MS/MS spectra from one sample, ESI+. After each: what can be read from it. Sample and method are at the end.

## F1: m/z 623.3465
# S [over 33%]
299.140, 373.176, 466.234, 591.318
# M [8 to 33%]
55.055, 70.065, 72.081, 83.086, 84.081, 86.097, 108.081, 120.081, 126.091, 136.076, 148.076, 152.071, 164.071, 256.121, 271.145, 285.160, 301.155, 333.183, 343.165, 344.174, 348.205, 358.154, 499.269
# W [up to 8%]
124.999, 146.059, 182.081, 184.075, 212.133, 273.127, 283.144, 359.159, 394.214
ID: Ion formula probably C34H47N4O7+. A better scan would help confirm this. (p = 0.72). Observed at 5.1 min.
Peak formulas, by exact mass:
  m/z 55.055 C4H7+
  m/z 70.065 C4H8N+
  m/z 72.081 C4H10N+
  m/z 83.086 C6H11+
  m/z 84.081 C5H10N+
  m/z 86.097 C5H12N+
  m/z 108.081 C7H10N+
  m/z 120.081 C8H10N+
  m/z 124.999 C4HN2O3+
  m/z 126.091 C7H12NO+
  m/z 136.076 C8H10NO+
  m/z 148.076 C9H10NO+
  m/z 152.071 C8H10NO2+
  m/z 164.071 C9H10NO2+
  m/z 182.081 C9H12NO3+
  m/z 271.145 C16H19N2O2+
  m/z 283.144 C17H19N2O2+
  m/z 285.160 C17H21N2O2+
  m/z 299.140 C17H19N2O3+
  m/z 301.155 C17H21N2O3+
  m/z 333.183 C18H25N2O4+
  m/z 343.165 C19H23N2O4+
  m/z 344.174 C19H24N2O4+•
  m/z 358.154 C22H20N3O2+
  m/z 373.176 C20H25N2O5+
  m/z 394.214 C23H28N3O3+
  m/z 466.234 C26H32N3O5+
  m/z 591.318 C33H43N4O6+ (CH4O lost)

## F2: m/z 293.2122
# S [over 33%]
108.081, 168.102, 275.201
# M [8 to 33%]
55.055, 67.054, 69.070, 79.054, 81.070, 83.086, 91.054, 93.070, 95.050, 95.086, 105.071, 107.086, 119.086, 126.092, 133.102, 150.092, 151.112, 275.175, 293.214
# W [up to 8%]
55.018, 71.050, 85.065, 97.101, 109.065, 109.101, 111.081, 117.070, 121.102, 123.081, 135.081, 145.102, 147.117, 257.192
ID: The ion is C18H29O3+. (p = 0.97). Observed at 5.1 min.
Peak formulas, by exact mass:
  m/z 55.018 C3H3O+
  m/z 55.055 C4H7+
  m/z 67.054 C5H7+
  m/z 69.070 C5H9+
  m/z 71.050 C4H7O+
  m/z 79.054 C6H7+
  m/z 81.070 C6H9+
  m/z 83.086 C6H11+
  m/z 85.065 C5H9O+
  m/z 91.054 C7H7+
  m/z 93.070 C7H9+
  m/z 95.050 C6H7O+
  m/z 95.086 C7H11+
  m/z 97.101 C7H13+
  m/z 105.071 C8H9+
  m/z 107.086 C8H11+
  m/z 109.065 C7H9O+
  m/z 109.101 C8H13+
  m/z 111.081 C7H11O+
  m/z 117.070 C9H9+
  m/z 119.086 C9H11+
  m/z 121.102 C9H13+
  m/z 123.081 C8H11O+
  m/z 133.102 C10H13+
  m/z 135.081 C9H11O+
  m/z 145.102 C11H13+
  m/z 147.117 C11H15+
  m/z 151.112 C10H15O+
  m/z 257.192 C18H25O+ (2 H2O lost)
  m/z 275.201 C18H27O2+ (H2O lost)
  m/z 293.214 C18H29O3+ precursor

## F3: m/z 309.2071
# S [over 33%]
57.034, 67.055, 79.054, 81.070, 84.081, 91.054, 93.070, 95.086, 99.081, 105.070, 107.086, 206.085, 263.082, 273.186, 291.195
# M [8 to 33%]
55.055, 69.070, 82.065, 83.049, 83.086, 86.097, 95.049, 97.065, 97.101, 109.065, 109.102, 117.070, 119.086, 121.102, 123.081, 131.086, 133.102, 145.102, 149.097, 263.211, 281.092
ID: Precursor loses 2 H2O to 273.186. By mass alone: 149.097 C10H13O+, 145.102 C11H13+, 133.102 C10H13+, 131.086 C10H11+, 123.081 C8H11O+, 121.102 C9H13+, 119.086 C9H11+, 117.070 C9H9+, 109.102 C8H13+, 109.065 C7H9O+, 107.086 C8H11+, 105.070 C8H9+, 99.081 C6H11O+, 97.101 C7H13+, 97.065 C6H9O+, 95.086 C7H11+, 95.049 C6H7O+, 93.070 C7H9+, 91.054 C7H7+, 86.097 C5H12N+, 84.081 C5H10N+, 83.086 C6H11+, 83.049 C5H7O+, 82.065 C5H8N+, 81.070 C6H9+, 79.054 C6H7+, 69.070 C5H9+, 67.055 C5H7+, 57.034 C3H5O+, 55.055 C4H7+. Observed at 5.1 min.

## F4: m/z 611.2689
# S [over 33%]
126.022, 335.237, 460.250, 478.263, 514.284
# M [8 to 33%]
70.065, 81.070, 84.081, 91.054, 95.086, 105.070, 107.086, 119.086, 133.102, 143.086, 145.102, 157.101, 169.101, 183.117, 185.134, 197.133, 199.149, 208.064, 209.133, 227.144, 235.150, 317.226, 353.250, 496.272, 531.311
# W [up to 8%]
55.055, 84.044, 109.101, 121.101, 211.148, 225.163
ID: Ion C26H47N2O10S2+, likely [M+NH4]+ of C26H43NO10S2; structure open. (p = 0.84). Observed at 5.1 min.
Peak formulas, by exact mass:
  m/z 55.055 C4H7+
  m/z 70.065 C4H8N+
  m/z 81.070 C6H9+
  m/z 84.044 C4H6NO+
  m/z 84.081 C5H10N+
  m/z 91.054 C7H7+
  m/z 95.086 C7H11+
  m/z 105.070 C8H9+
  m/z 107.086 C8H11+
  m/z 109.101 C8H13+
  m/z 119.086 C9H11+
  m/z 121.101 C9H13+
  m/z 126.022 C2H8NO3S+
  m/z 133.102 C10H13+
  m/z 143.086 C11H11+
  m/z 145.102 C11H13+
  m/z 157.101 C12H13+
  m/z 169.101 C13H13+
  m/z 183.117 C14H15+
  m/z 185.134 C14H17+
  m/z 197.133 C15H17+
  m/z 199.149 C15H19+
  m/z 208.064 C7H14NO4S+
  m/z 211.148 C16H19+
  m/z 227.144 C16H19O+
  m/z 235.150 C18H19+
  m/z 353.250 C24H33O2+
  m/z 460.250 C23H40O7S+•
  m/z 514.284 C26H44NO7S+ (H3NO3S lost)
  m/z 531.311 C26H47N2O7S+ (SO3 lost)
Structure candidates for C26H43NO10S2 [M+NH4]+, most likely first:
  CC(CCC(=O)NCCS(=O)(=O)O)C1CCC2C3C(=O)CC4CC(OS(=O)(=O)O)CCC4(C)C3CC(O)C12C (in silico), p=6%
  CC(CCC(=O)NCCS(=O)(=O)O)C1CCC2C3C(OS(=O)(=O)O)CC4CC(=O)CCC4(C)C3CC(O)C12C (in silico), p=4%
  other, p=90%

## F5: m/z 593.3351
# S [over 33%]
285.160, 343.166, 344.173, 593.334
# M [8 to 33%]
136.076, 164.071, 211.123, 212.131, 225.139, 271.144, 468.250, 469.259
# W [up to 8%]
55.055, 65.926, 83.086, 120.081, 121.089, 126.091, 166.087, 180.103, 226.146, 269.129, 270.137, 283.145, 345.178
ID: Ion C33H45N4O6+, likely [M+H]+ of C33H44N4O6; structure open. Class: Tetrapyrroles and derivatives. (p = 0.74). Observed at 5.1 min.
Peak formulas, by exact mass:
  m/z 136.076 C8H10NO+
  m/z 164.071 C9H10NO2+
  m/z 180.103 C10H14NO2+
  m/z 211.123 C14H15N2+
  m/z 212.131 C14H16N2+•
  m/z 225.139 C15H17N2+
  m/z 269.129 C16H17N2O2+
  m/z 271.144 C16H19N2O2+
  m/z 283.145 C17H19N2O2+
  m/z 285.160 C17H21N2O2+
  m/z 343.166 C19H23N2O4+
  m/z 344.173 C19H24N2O4+•
  m/z 468.250 C26H34N3O5+
  m/z 469.259 C28H37O6+
  m/z 593.334 C33H45N4O6+ precursor
Structure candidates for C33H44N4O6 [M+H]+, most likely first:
  CCC1=C(C)C(CC2=NC(=Cc3[nH]c(CC4NC(=O)C(C)C4CC)c(C)c3CCC(=O)O)C(CCC(=O)O)=C2C)NC1=O (in silico), p=17%
  other, p=83%

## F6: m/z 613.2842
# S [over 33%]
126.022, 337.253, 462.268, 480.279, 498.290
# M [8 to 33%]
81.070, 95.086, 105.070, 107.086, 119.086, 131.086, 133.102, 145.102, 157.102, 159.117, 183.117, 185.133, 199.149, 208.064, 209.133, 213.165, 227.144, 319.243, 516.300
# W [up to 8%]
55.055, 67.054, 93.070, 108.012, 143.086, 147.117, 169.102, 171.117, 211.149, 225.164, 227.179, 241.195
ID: The ion is C26H49N2O10S2+. Class: Steroids and steroid derivatives. (p = 0.97). Observed at 5.1 min.
Peak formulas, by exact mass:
  m/z 55.055 C4H7+
  m/z 67.054 C5H7+
  m/z 81.070 C6H9+
  m/z 93.070 C7H9+
  m/z 95.086 C7H11+
  m/z 105.070 C8H9+
  m/z 107.086 C8H11+
  m/z 108.012 C2H6NO2S+
  m/z 119.086 C9H11+
  m/z 126.022 C2H8NO3S+
  m/z 131.086 C10H11+
  m/z 133.102 C10H13+
  m/z 143.086 C11H11+
  m/z 145.102 C11H13+
  m/z 147.117 C11H15+
  m/z 157.102 C12H13+
  m/z 159.117 C12H15+
  m/z 169.102 C13H13+
  m/z 171.117 C13H15+
  m/z 183.117 C14H15+
  m/z 185.133 C14H17+
  m/z 199.149 C15H19+
  m/z 208.064 C7H14NO4S+
  m/z 211.149 C16H19+
  m/z 213.165 C16H21+
  m/z 225.164 C17H21+
  m/z 227.144 C16H19O+
  m/z 227.179 C17H23+
  m/z 241.195 C18H25+
  m/z 516.300 C26H46NO7S+ (H3NO3S lost)

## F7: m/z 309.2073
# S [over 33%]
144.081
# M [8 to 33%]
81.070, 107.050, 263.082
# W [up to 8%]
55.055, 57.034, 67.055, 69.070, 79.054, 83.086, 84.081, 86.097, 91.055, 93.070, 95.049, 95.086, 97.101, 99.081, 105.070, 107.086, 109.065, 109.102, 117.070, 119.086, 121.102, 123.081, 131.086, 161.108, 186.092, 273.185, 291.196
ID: The ion is C18H29O4+. Some main peaks are unassigned, so the spectrum may be mixed. Observed at 5.1 min.

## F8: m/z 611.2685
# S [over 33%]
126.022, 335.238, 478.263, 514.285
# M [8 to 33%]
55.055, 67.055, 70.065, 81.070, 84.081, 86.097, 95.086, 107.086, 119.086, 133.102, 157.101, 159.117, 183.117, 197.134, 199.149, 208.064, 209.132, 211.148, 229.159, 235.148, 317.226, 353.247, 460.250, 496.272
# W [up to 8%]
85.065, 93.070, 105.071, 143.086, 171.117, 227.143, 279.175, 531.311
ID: Ion C26H47N2O10S2+, likely [M+NH4]+ of C26H43NO10S2; structure open. (p = 0.84). Observed at 5.2 min.
Peak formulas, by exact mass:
  m/z 55.055 C4H7+
  m/z 67.055 C5H7+
  m/z 70.065 C4H8N+
  m/z 81.070 C6H9+
  m/z 84.081 C5H10N+
  m/z 85.065 C5H9O+
  m/z 86.097 C5H12N+
  m/z 93.070 C7H9+
  m/z 95.086 C7H11+
  m/z 105.071 C8H9+
  m/z 107.086 C8H11+
  m/z 119.086 C9H11+
  m/z 126.022 C2H8NO3S+
  m/z 133.102 C10H13+
  m/z 143.086 C11H11+
  m/z 157.101 C12H13+
  m/z 159.117 C12H15+
  m/z 171.117 C13H15+
  m/z 183.117 C14H15+
  m/z 197.134 C15H17+
  m/z 199.149 C15H19+
  m/z 208.064 C7H14NO4S+
  m/z 211.148 C16H19+
  m/z 227.143 C16H19O+
  m/z 229.159 C16H21O+
  m/z 353.247 C16H37N2O4S+
  m/z 460.250 C23H40O7S+•
  m/z 514.285 C26H44NO7S+ (H3NO3S lost)
  m/z 531.311 C26H47N2O7S+ (SO3 lost)
Structure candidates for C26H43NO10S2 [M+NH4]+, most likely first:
  CC(CCC(=O)NCCS(=O)(=O)O)C1CCC2C3C(=O)CC4CC(OS(=O)(=O)O)CCC4(C)C3CC(O)C12C (in silico), p=6%
  CC(CCC(=O)NCCS(=O)(=O)O)C1CCC2C3C(OS(=O)(=O)O)CC4CC(=O)CCC4(C)C3CC(O)C12C (in silico), p=4%
  other, p=90%

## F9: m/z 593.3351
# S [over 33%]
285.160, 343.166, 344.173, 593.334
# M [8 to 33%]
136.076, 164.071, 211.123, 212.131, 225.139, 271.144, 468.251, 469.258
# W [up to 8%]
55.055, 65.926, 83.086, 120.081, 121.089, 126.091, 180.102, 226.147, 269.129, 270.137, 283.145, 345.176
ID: Ion C33H45N4O6+, likely [M+H]+ of C33H44N4O6; structure open. Class: Tetrapyrroles and derivatives. (p = 0.74). Observed at 5.2 min.
Peak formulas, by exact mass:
  m/z 136.076 C8H10NO+
  m/z 164.071 C9H10NO2+
  m/z 180.102 C10H14NO2+
  m/z 211.123 C14H15N2+
  m/z 225.139 C15H17N2+
  m/z 269.129 C16H17N2O2+
  m/z 271.144 C16H19N2O2+
  m/z 283.145 C17H19N2O2+
  m/z 285.160 C17H21N2O2+
  m/z 343.166 C19H23N2O4+
  m/z 344.173 C19H24N2O4+•
  m/z 468.251 C26H34N3O5+
  m/z 469.258 C28H37O6+
  m/z 593.334 C33H45N4O6+ precursor
Structure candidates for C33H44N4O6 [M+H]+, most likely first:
  CCC1=C(C)C(CC2=NC(=Cc3[nH]c(CC4NC(=O)C(C)C4CC)c(C)c3CCC(=O)O)C(CCC(=O)O)=C2C)NC1=O (in silico), p=17%
  other, p=83%

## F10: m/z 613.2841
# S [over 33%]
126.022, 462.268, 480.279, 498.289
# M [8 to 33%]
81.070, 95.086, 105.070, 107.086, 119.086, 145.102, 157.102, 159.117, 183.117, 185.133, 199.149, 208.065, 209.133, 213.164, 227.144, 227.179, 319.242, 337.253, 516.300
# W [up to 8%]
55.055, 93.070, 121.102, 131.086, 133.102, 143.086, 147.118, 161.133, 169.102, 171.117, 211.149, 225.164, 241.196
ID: The ion is C26H49N2O10S2+. Class: Steroids and steroid derivatives. (p = 0.97). Observed at 5.2 min.
Peak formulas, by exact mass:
  m/z 55.055 C4H7+
  m/z 81.070 C6H9+
  m/z 93.070 C7H9+
  m/z 95.086 C7H11+
  m/z 105.070 C8H9+
  m/z 107.086 C8H11+
  m/z 119.086 C9H11+
  m/z 121.102 C9H13+
  m/z 126.022 C2H8NO3S+
  m/z 131.086 C10H11+
  m/z 133.102 C10H13+
  m/z 143.086 C11H11+
  m/z 145.102 C11H13+
  m/z 147.118 C11H15+
  m/z 157.102 C12H13+
  m/z 159.117 C12H15+
  m/z 161.133 C12H17+
  m/z 169.102 C13H13+
  m/z 171.117 C13H15+
  m/z 183.117 C14H15+
  m/z 185.133 C14H17+
  m/z 199.149 C15H19+
  m/z 208.065 C7H14NO4S+
  m/z 211.149 C16H19+
  m/z 213.164 C16H21+
  m/z 225.164 C17H21+
  m/z 227.144 C16H19O+
  m/z 227.179 C17H23+
  m/z 241.196 C18H25+
  m/z 516.300 C26H46NO7S+ (H3NO3S lost)

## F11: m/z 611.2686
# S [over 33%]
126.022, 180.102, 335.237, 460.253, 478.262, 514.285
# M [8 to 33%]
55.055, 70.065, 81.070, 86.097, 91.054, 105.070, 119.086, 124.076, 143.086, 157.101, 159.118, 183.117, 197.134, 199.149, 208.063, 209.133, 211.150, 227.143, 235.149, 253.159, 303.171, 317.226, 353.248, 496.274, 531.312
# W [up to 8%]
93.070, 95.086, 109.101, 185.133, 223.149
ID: Ion C26H47N2O10S2+, likely [M+NH4]+ of C26H43NO10S2; structure open. (p = 0.83). Observed at 5.2 min.
Peak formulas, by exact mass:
  m/z 55.055 C4H7+
  m/z 70.065 C4H8N+
  m/z 81.070 C6H9+
  m/z 86.097 C5H12N+
  m/z 91.054 C7H7+
  m/z 93.070 C7H9+
  m/z 95.086 C7H11+
  m/z 105.070 C8H9+
  m/z 109.101 C8H13+
  m/z 119.086 C9H11+
  m/z 124.076 C7H10NO+
  m/z 126.022 C2H8NO3S+
  m/z 143.086 C11H11+
  m/z 157.101 C12H13+
  m/z 159.118 C12H15+
  m/z 180.102 C10H14NO2+
  m/z 183.117 C14H15+
  m/z 185.133 C14H17+
  m/z 197.134 C15H17+
  m/z 199.149 C15H19+
  m/z 208.063 C13H8N2O+•
  m/z 211.150 C16H19+
  m/z 227.143 C16H19O+
  m/z 303.171 C17H23N2O3+
  m/z 514.285 C26H44NO7S+ (H3NO3S lost)
  m/z 531.312 C26H47N2O7S+ (SO3 lost)
Structure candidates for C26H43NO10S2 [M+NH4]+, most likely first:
  CC(CCC(=O)NCCS(=O)(=O)O)C1CCC2C3C(=O)CC4CC(OS(=O)(=O)O)CCC4(C)C3CC(O)C12C (in silico), p=6%
  CC(CCC(=O)NCCS(=O)(=O)O)C1CCC2C3C(OS(=O)(=O)O)CC4CC(=O)CCC4(C)C3CC(O)C12C (in silico), p=4%
  other, p=90%

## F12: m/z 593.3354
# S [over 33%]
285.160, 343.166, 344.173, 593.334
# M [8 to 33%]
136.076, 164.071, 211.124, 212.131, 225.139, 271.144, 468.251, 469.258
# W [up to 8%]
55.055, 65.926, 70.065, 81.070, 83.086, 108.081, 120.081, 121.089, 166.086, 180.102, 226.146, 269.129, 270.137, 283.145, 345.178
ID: Ion C33H45N4O6+, likely [M+H]+ of C33H44N4O6; structure open. Class: Tetrapyrroles and derivatives. (p = 0.74). Observed at 5.2 min.
Peak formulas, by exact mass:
  m/z 55.055 C4H7+
  m/z 83.086 C6H11+
  m/z 136.076 C8H10NO+
  m/z 164.071 C9H10NO2+
  m/z 180.102 C10H14NO2+
  m/z 211.124 C14H15N2+
  m/z 225.139 C15H17N2+
  m/z 269.129 C16H17N2O2+
  m/z 271.144 C16H19N2O2+
  m/z 283.145 C17H19N2O2+
  m/z 285.160 C17H21N2O2+
  m/z 343.166 C19H23N2O4+
  m/z 344.173 C19H24N2O4+•
  m/z 468.251 C26H34N3O5+
  m/z 593.334 C33H45N4O6+ precursor
Structure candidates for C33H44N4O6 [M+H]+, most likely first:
  CCC1=C(C)C(CC2=NC(=Cc3[nH]c(CC4NC(=O)C(C)C4CC)c(C)c3CCC(=O)O)C(CCC(=O)O)=C2C)NC1=O (in silico), p=17%
  other, p=83%

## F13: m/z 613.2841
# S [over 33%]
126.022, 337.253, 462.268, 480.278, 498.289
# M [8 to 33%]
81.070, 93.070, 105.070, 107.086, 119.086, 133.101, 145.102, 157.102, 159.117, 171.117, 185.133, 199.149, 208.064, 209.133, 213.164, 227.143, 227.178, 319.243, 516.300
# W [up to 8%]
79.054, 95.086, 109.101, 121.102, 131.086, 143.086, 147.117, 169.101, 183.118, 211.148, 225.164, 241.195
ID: The ion is C26H49N2O10S2+. Class: Steroids and steroid derivatives. (p = 0.97). Observed at 5.2 min.
Peak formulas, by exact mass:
  m/z 79.054 C6H7+
  m/z 81.070 C6H9+
  m/z 93.070 C7H9+
  m/z 95.086 C7H11+
  m/z 105.070 C8H9+
  m/z 107.086 C8H11+
  m/z 109.101 C8H13+
  m/z 119.086 C9H11+
  m/z 121.102 C9H13+
  m/z 126.022 C2H8NO3S+
  m/z 131.086 C10H11+
  m/z 133.101 C10H13+
  m/z 143.086 C11H11+
  m/z 145.102 C11H13+
  m/z 147.117 C11H15+
  m/z 157.102 C12H13+
  m/z 159.117 C12H15+
  m/z 169.101 C13H13+
  m/z 171.117 C13H15+
  m/z 183.118 C14H15+
  m/z 185.133 C14H17+
  m/z 199.149 C15H19+
  m/z 208.064 C7H14NO4S+
  m/z 211.148 C16H19+
  m/z 213.164 C16H21+
  m/z 225.164 C17H21+
  m/z 227.143 C16H19O+
  m/z 516.300 C26H46NO7S+ (H3NO3S lost)

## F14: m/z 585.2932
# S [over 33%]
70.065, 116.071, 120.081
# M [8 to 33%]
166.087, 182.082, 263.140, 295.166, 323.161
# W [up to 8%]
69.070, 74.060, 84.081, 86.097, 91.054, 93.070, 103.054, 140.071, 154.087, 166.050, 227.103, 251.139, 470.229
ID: Ion C30H41N4O8+, likely [M+H]+ of C30H40N4O8; structure open. Class: Carboxylic acids and derivatives. (p = 0.89). Observed at 5.3 min.
Peak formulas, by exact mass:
  m/z 70.065 C4H8N+
  m/z 74.060 C3H8NO+
  m/z 86.097 C5H12N+
  m/z 116.071 C5H10NO2+
  m/z 120.081 C8H10N+
  m/z 154.087 C8H12NO2+
  m/z 166.087 C9H12NO2+
  m/z 182.082 C9H12NO3+
  m/z 251.139 C13H19N2O3+
  m/z 263.140 C14H19N2O3+
  m/z 295.166 C15H23N2O4+
  m/z 323.161 C16H23N2O5+
  m/z 470.229 C25H32N3O6+

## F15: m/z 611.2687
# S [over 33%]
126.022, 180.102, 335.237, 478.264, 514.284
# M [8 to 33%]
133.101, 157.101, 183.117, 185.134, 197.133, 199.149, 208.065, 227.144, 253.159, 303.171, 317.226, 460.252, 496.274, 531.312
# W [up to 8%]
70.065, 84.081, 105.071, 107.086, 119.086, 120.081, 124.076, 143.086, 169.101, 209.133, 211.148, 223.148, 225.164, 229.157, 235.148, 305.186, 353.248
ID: Ion C26H47N2O10S2+, likely [M+NH4]+ of C26H43NO10S2; structure open. (p = 0.83). Observed at 5.3 min.
Peak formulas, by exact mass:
  m/z 70.065 C4H8N+
  m/z 84.081 C5H10N+
  m/z 105.071 C8H9+
  m/z 107.086 C8H11+
  m/z 119.086 C9H11+
  m/z 120.081 C8H10N+
  m/z 124.076 C7H10NO+
  m/z 126.022 C2H8NO3S+
  m/z 133.101 C10H13+
  m/z 143.086 C11H11+
  m/z 157.101 C12H13+
  m/z 169.101 C13H13+
  m/z 180.102 C10H14NO2+
  m/z 183.117 C14H15+
  m/z 185.134 C14H17+
  m/z 197.133 C15H17+
  m/z 199.149 C15H19+
  m/z 208.065 C7H14NO4S+
  m/z 211.148 C16H19+
  m/z 225.164 C17H21+
  m/z 227.144 C16H19O+
  m/z 303.171 C17H23N2O3+
  m/z 305.186 C17H25N2O3+
  m/z 460.252 C23H40O7S+•
  m/z 514.284 C26H44NO7S+ (H3NO3S lost)
  m/z 531.312 C26H47N2O7S+ (SO3 lost)
Structure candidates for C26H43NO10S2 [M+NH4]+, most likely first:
  CC(CCC(=O)NCCS(=O)(=O)O)C1CCC2C3C(=O)CC4CC(OS(=O)(=O)O)CCC4(C)C3CC(O)C12C (in silico), p=6%
  CC(CCC(=O)NCCS(=O)(=O)O)C1CCC2C3C(OS(=O)(=O)O)CC4CC(=O)CCC4(C)C3CC(O)C12C (in silico), p=4%
  other, p=90%

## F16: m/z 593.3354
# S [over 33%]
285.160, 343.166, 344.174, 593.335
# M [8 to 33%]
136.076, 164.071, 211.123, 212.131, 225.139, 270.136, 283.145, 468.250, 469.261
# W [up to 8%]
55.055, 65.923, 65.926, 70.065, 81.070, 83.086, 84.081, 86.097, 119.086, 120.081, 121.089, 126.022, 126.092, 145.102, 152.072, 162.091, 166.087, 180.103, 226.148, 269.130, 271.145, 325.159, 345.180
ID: Ion C33H45N4O6+, likely [M+H]+ of C33H44N4O6; structure open. Class: Tetrapyrroles and derivatives. (p = 0.74). Observed at 5.3 min.
Peak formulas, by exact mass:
  m/z 84.081 C5H10N+
  m/z 120.081 C8H10N+
  m/z 136.076 C8H10NO+
  m/z 164.071 C9H10NO2+
  m/z 180.103 C10H14NO2+
  m/z 211.123 C14H15N2+
  m/z 212.131 C14H16N2+•
  m/z 225.139 C15H17N2+
  m/z 269.130 C16H17N2O2+
  m/z 270.136 C16H18N2O2+•
  m/z 271.145 C16H19N2O2+
  m/z 283.145 C17H19N2O2+
  m/z 285.160 C17H21N2O2+
  m/z 343.166 C19H23N2O4+
  m/z 344.174 C19H24N2O4+•
  m/z 468.250 C26H34N3O5+
  m/z 469.261 C28H37O6+
  m/z 593.335 C33H45N4O6+ precursor
Structure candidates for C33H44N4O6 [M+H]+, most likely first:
  CCC1=C(C)C(CC2=NC(=Cc3[nH]c(CC4NC(=O)C(C)C4CC)c(C)c3CCC(=O)O)C(CCC(=O)O)=C2C)NC1=O (in silico), p=17%
  other, p=83%

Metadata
Sample origin: Mus musculus
Mass spectrometer: Q Exactive
Method: Q Exactive
Material: feces
Strain: C57BL/6J
Dataset: Hyperglycemic Gut Antibiotic Resilience
